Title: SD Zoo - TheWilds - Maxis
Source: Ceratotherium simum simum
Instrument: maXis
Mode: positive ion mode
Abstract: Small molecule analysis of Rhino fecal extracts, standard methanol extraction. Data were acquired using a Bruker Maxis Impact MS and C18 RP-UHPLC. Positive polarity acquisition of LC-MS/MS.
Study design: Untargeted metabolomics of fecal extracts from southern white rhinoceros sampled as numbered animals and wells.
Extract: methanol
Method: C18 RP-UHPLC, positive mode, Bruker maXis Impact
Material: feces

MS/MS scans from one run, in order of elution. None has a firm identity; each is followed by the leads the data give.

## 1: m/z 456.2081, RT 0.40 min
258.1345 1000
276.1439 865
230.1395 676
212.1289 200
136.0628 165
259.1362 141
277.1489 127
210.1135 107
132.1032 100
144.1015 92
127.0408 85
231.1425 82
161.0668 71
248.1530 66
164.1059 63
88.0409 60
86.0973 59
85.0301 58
Best ion formula, uncertain: C18H34NO12+. This spectrum alone may not be enough to confirm it. Estimated probability 0.58.

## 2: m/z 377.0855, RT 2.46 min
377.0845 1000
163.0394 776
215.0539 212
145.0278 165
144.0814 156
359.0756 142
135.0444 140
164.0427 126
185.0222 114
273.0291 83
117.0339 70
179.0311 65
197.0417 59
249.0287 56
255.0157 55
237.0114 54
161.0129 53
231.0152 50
Tentatively Chlorogenic Acid, O=C(C=Cc1ccc(O)c(O)c1)OC1CC(O)(C(=O)O)CC(O)C1O (C16H18O9, [M+Na]+). Estimated probability 0.54.
Possible structures for C16H18O9 [M+Na]+ (probability): 0.54 Chlorogenic Acid, O=C(C=Cc1ccc(O)c(O)c1)OC1CC(O)(C(=O)O)CC(O)C1O; 0.13 Cryptochlorogenic acid, O=C(C=Cc1ccc(O)c(O)c1)OC1C(O)CC(O)(C(=O)O)CC1O; 0.05 1-Caffeoylquinic acid, O=C(C=Cc1ccc(O)c(O)c1)OC1(C(=O)O)CC(O)C(O)C(O)C1; 0.28 none of these

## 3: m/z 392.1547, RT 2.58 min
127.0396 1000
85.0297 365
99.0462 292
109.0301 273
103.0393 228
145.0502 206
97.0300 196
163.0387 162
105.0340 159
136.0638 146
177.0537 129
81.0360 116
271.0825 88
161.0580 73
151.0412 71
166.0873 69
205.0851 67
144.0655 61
Main product ions: 145.0502 C6H9O4+, 127.0396 C6H7O3+, 105.0340 C7H5O+, 103.0393 C4H7O3+, 97.0300 C5H5O2+, 85.0297 C4H5O2+. Best ion formula, uncertain: C16H26NO10+. Estimated probability 0.90.

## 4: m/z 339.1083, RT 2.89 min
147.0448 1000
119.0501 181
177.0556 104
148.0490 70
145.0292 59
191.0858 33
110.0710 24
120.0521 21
Peaks explained: 177.0556 C10H9O3+, 147.0448 C9H7O2+, 145.0292 C9H5O2+, 119.0501 C8H7O+. Tentatively 4-P-Coumaroylquinic acid, O=C(C=Cc1ccc(O)cc1)OC1C(O)CC(O)(C(=O)O)CC1O or a related isomer (C16H18O8, [M+H]+). Estimated probability 0.57.
Possible structures for C16H18O8 [M+H]+ (probability): 0.30 O=C(C=Cc1ccc(O)cc1)OC1CC(O)(C(=O)O)CC(O)C1O; 0.12 4-P-Coumaroylquinic acid, O=C(C=Cc1ccc(O)cc1)OC1C(O)CC(O)(C(=O)O)CC1O; 0.58 none of these

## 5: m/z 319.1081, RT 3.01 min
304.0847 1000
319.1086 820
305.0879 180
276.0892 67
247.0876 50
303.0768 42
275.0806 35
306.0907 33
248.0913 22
Best ion formula, uncertain: C19H15N2O3+. Estimated probability 0.73.

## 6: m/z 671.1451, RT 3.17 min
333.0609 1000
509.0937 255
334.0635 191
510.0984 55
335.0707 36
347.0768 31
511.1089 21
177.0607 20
Fragments: 509.0937 C22H21O14+, 333.0609 C16H13O8+. Likely formula C28H30O19 ([M+H]+, ion C28H31O19+). Likely class: Flavonoids. Estimated probability 0.86.

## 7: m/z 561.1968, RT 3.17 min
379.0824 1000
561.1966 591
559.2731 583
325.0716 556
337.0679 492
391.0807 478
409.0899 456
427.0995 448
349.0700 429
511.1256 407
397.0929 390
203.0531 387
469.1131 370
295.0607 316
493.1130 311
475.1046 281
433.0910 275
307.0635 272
Likely formula C26H34O12 ([M+Na]+, ion C26H34NaO12+).

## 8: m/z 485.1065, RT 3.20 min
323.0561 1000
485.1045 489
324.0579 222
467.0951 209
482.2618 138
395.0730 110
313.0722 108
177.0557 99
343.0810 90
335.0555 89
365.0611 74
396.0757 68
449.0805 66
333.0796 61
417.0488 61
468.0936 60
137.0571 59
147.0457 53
Fragments: 343.0810 C16H16NaO7+, 313.0722 C17H13O6+, 177.0557 C10H9O3+. Likely formula C22H22O11 ([M+Na]+, ion C22H22NaO11+). Estimated probability 0.80.
Possible structures for C22H22O11 [M+Na]+ (probability): 0.11 Tectoridin, COc1c(OC2OC(CO)C(O)C(O)C2O)cc2occ(-c3ccc(O)cc3)c(=O)c2c1O; 0.89 none of these

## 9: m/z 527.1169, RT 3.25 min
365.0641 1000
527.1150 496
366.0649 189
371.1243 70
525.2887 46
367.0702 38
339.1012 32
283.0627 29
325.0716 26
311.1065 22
Best ion formula, uncertain: C24H24NaO12+. Estimated probability 0.70.

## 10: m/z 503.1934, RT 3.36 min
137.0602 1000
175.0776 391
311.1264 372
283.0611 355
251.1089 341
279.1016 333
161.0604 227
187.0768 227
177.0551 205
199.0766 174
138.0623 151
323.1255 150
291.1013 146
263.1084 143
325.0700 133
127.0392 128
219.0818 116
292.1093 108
Fragments: 283.0611 C16H11O5+, 251.1089 C17H15O2+, 161.0604 C10H9O2+, 137.0602 C8H9O2+. Tentatively Dehydrodiconiferyl alcohol 4-O-beta-D-glucopyranoside, COc1cc(C2Oc3c(OC)cc(C=CCO)cc3C2CO)ccc1OC1OC(CO)C(O)C(O)C1O or a related isomer (C26H32O11, [M+H-H2O]+). Likely class: 2-arylbenzofuran flavonoids. Estimated probability 0.62.
Possible structures for C26H32O11 [M+H-H2O]+ (probability): 0.62 Dehydrodiconiferyl alcohol 4-O-beta-D-glucopyranoside, COc1cc(C2Oc3c(OC)cc(C=CCO)cc3C2CO)ccc1OC1OC(CO)C(O)C(O)C1O; 0.04 COc1cc(C2Oc3c(OC)cc(C=CCOC4OC(CO)C(O)C(O)C4O)cc3C2CO)ccc1O; 0.34 none of these

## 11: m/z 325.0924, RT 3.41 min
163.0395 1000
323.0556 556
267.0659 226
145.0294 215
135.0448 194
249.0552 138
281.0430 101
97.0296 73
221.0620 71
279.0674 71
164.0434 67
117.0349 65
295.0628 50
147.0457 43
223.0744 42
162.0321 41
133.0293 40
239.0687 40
Main product ions: 163.0395 C9H7O3+, 145.0294 C9H5O2+, 135.0448 C8H7O2+, 97.0296 C5H5O2+. Likely formula C15H16O8 ([M+H]+, ion C15H17O8+). Estimated probability 0.79.

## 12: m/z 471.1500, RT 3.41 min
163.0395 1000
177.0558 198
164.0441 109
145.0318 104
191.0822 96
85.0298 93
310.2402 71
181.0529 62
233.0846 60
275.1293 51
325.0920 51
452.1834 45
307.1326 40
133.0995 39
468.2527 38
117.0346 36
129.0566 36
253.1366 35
Main product ions: 177.0558 C10H9O3+, 163.0395 C9H7O3+. Likely formula C21H26O12 ([M+H]+, ion C21H27O12+). Estimated probability 0.81.

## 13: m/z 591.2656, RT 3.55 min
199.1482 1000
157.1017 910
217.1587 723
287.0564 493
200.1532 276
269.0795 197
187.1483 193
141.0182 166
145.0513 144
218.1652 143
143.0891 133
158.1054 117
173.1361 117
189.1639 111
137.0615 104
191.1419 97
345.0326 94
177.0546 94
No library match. Formula: undetermined. Fragments with one fitting formula: 157.1017 C12H13+.

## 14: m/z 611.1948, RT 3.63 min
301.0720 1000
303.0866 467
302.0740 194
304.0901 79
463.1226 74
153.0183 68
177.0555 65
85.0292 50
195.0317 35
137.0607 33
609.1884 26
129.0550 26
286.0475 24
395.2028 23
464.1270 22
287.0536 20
Peaks explained: 303.0866 C16H15O6+, 301.0720 C16H13O6+, 177.0555 C10H9O3+, 153.0183 C7H5O4+. [M+H]+ of C28H34O15; probably Hesperidin, COc1ccc(C2CC(=O)c3c(O)cc(OC4OC(COC5OC(C)C(O)C(O)C5O)C(O)C(O)C4O)cc3O2)cc1O or a near isomer. Estimated probability 0.87.
Possible structures for C28H34O15 [M+H]+ (probability): 0.42 Hesperidin, COc1ccc(C2CC(=O)c3c(O)cc(OC4OC(COC5OC(C)C(O)C(O)C5O)C(O)C(O)C4O)cc3O2)cc1O; 0.11 Neohesperidin, COc1ccc(C2CC(=O)c3c(O)cc(OC4OC(CO)C(O)C(O)C4OC4OC(C)C(O)C(O)C4O)cc3O2)cc1O; 0.47 none of these

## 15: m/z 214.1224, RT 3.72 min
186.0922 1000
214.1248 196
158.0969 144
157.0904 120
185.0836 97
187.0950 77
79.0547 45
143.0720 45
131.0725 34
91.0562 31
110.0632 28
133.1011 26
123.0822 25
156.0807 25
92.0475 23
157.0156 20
Best ion formula, uncertain: C14H16NO+. This spectrum alone may not be enough to confirm it. Estimated probability 0.59.
